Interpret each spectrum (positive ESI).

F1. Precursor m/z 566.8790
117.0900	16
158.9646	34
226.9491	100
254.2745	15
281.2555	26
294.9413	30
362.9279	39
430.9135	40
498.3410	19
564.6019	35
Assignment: Likely inorganic or metal-containing ion. A better scan would help confirm this. Observed at 11.6 min.

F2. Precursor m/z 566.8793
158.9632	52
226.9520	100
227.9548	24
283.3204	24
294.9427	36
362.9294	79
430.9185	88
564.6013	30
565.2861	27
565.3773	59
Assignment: Likely inorganic or metal-containing ion. A better scan would help confirm this. Observed at 11.0 min.

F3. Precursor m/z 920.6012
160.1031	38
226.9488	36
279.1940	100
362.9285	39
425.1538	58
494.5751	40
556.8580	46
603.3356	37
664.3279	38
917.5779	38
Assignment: Best ion formula, uncertain: C55H78N5O7+. Another ion of the same compound would help confirm this. Observed at 11.4 min.

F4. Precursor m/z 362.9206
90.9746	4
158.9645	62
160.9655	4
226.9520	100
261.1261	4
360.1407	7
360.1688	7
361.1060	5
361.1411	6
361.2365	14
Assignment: Likely inorganic or metal-containing ion. Observed at 11.8 min.

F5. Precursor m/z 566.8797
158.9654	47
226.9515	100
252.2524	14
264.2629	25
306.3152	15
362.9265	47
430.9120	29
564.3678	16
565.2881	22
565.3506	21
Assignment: Likely inorganic or metal-containing ion. A better scan would help confirm this. Observed at 11.1 min.

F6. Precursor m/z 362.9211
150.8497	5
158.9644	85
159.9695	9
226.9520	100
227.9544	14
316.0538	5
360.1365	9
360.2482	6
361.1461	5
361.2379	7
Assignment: Likely inorganic or metal-containing ion. Observed at 12.4 min.

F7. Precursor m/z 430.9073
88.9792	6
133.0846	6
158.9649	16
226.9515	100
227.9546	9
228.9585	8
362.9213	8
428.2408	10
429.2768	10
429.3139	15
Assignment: Likely inorganic or metal-containing ion. Observed at 12.4 min.

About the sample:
Sample origin: Cyanobacteria
Acquired on: maXis
Preparation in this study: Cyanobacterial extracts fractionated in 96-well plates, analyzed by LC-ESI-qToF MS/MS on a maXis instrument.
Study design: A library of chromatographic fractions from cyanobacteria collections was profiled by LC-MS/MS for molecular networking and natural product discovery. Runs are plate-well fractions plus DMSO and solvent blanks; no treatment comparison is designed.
Sample: method: LC-ESI-qToF MS/MS, maXis
Data set: Cyanobacteria
